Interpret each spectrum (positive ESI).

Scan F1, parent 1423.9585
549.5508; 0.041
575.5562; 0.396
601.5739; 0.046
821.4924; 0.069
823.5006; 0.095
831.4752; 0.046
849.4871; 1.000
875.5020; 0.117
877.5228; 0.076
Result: Ion formula probably C77H142NaO17P2+. A better scan would help confirm this. Some main peaks are unassigned, so the spectrum may be mixed. tR 65.7 min.

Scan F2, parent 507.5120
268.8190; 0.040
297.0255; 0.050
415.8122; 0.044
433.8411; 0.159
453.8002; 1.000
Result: Likely inorganic or metal-containing ion. (p = 0.65). tR 65.7 min.

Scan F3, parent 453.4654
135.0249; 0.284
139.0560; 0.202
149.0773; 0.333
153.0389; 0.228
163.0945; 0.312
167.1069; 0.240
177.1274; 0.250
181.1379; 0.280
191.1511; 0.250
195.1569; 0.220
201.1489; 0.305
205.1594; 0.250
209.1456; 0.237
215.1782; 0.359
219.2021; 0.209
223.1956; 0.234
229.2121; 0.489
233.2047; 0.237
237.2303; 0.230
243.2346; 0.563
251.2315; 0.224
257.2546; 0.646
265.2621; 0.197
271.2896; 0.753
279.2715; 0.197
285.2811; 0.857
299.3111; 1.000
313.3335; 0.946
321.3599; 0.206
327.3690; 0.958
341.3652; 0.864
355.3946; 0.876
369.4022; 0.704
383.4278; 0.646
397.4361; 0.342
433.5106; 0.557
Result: Ion formula probably C30H61O2+. Some main peaks are unassigned, so the spectrum may be mixed. tR 65.8 min.

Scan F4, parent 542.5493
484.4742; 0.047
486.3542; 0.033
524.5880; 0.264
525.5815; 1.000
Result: Ion formula probably C34H72NO3+. A better scan would help confirm this. Some main peaks are unassigned, so the spectrum may be mixed. tR 65.8 min.

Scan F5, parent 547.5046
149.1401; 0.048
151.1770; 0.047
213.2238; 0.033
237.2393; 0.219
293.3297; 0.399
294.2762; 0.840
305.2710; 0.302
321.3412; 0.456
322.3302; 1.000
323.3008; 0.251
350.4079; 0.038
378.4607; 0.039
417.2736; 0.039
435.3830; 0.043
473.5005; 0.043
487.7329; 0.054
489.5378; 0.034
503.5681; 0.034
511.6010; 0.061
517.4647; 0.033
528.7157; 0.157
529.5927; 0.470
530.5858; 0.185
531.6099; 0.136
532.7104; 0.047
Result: Ion formula probably C34H68NaO3+. This ion alone may not settle the call. tR 65.8 min.

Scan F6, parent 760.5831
184.0244; 1.000 C7H6NO5+
524.6569; 0.777
619.6793; 0.037
Result: Likely the lipid PC 34:1 (C42H82NO8P, [M+H]+). (p = 0.78). tR 65.9 min.

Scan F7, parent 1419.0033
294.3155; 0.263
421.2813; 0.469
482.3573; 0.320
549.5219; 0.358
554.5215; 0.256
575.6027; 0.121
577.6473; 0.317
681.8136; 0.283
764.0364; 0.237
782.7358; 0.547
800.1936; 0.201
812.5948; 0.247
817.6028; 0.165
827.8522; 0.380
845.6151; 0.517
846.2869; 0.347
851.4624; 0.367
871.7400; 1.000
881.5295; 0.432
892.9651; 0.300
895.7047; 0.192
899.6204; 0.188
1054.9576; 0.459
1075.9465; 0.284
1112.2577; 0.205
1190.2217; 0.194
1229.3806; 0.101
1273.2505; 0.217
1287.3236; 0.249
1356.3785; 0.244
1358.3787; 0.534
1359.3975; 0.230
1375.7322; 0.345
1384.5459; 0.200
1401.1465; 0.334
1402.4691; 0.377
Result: Ion formula probably C77H146NO17P2+. Some main peaks are unassigned, so the spectrum may be mixed. tR 66.0 min.

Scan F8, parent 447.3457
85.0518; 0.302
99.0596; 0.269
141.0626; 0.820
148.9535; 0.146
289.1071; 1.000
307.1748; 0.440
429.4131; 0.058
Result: Ion formula probably C28H47O4+. A better scan would help confirm this. Some main peaks are unassigned, so the spectrum may be mixed. tR 66.0 min.

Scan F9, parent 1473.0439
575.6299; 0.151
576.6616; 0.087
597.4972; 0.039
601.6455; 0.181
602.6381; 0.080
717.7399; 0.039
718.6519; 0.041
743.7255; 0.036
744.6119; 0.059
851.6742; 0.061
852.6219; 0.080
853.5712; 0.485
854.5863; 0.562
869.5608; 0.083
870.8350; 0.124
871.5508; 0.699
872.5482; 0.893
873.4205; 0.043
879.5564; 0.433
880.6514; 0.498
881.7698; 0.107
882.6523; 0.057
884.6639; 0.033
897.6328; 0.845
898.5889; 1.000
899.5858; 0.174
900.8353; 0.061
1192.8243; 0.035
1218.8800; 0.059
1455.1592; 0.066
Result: Ion formula probably C81H152NO17P2+. A better scan would help confirm this. Some main peaks are unassigned, so the spectrum may be mixed. tR 66.0 min.

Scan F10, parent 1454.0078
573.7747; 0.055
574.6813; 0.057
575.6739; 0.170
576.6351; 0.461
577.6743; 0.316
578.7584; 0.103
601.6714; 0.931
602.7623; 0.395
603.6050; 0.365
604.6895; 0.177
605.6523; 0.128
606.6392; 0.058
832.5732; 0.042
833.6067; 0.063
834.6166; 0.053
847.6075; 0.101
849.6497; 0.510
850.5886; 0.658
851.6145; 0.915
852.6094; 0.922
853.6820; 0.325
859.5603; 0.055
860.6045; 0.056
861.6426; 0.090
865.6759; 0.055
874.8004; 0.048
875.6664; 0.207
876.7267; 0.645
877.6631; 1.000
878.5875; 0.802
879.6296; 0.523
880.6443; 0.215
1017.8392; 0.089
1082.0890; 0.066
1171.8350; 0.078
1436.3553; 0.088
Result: Ion formula probably C81H147O17P2+. This ion alone may not settle the call. Some main peaks are unassigned, so the spectrum may be mixed. tR 66.1 min.

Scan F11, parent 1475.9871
95.0854; 0.055 C7H11+
109.1012; 0.039
176.9926; 0.032
195.0029; 0.034
256.9590; 0.124 C3H8NaO8P2+
263.2371; 0.039
265.2530; 0.052 C18H33O+
274.9696; 1.000 C3H10NaO9P2+
599.5026; 0.047
601.5199; 0.884
603.5347; 0.049
875.4818; 0.057
Result: Ion formula probably C81H146NaO17P2+. (p = 0.71). tR 66.1 min.

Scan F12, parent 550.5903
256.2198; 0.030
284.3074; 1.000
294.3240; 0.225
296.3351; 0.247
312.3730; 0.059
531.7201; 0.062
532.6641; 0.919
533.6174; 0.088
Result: The ion is C37H76NO+. A better scan would help confirm this. tR 66.1 min.

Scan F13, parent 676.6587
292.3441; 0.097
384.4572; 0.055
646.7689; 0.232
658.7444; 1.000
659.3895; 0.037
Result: The ion is C44H86NO3+. A better scan would help confirm this. Some main peaks are unassigned, so the spectrum may be mixed. tR 66.2 min.

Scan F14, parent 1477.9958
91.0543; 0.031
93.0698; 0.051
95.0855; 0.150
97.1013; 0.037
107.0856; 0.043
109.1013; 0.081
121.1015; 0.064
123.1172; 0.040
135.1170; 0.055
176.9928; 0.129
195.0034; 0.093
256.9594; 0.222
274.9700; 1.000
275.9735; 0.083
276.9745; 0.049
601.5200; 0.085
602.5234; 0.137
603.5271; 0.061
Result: Ion formula probably C81H146NaO17P2+. What was isolated is the M+2 isotope of that ion. (p = 0.65). tR 66.2 min.

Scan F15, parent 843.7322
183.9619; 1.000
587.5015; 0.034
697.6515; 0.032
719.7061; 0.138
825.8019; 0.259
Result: Ion formula probably C49H100N2O6P+. A better scan would help confirm this. Some main peaks are unassigned, so the spectrum may be mixed. tR 66.4 min.

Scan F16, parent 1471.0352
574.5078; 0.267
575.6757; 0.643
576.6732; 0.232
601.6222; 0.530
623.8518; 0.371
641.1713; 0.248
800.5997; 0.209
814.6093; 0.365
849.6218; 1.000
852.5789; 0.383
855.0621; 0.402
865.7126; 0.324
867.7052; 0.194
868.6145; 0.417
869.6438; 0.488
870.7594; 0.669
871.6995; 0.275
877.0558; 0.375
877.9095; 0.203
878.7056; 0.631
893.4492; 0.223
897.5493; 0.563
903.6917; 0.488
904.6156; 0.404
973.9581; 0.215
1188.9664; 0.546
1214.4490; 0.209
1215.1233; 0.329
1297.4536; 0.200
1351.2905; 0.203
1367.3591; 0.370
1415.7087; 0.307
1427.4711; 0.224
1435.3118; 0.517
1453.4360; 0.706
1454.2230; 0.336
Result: Ion formula probably C81H150NO17P2+. A better scan would help confirm this. Some main peaks are unassigned, so the spectrum may be mixed. tR 66.5 min.

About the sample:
Sample origin: Homo sapiens
MS platform: LTQ Orbitrap Velos
Study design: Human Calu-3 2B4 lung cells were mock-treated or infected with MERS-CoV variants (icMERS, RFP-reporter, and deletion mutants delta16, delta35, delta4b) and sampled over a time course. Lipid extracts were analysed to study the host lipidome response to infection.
Treatment: icMERS-CoV infection
Material: Calu-3 2B4 cells
Method: lipidomics, positive mode
Time: 7 hours
Data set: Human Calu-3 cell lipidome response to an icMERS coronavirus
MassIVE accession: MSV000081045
